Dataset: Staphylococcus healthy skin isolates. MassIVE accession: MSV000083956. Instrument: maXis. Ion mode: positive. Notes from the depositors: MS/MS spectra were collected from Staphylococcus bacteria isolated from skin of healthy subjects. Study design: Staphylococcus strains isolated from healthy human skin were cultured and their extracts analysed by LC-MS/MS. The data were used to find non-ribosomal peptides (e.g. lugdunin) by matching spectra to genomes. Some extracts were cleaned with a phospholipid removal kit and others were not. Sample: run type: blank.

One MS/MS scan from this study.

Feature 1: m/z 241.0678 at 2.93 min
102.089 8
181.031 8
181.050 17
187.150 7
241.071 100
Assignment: Tentatively triacetin, CC(=O)OCC(COC(C)=O)OC(C)=O (C9H14O6, [M+Na]+).
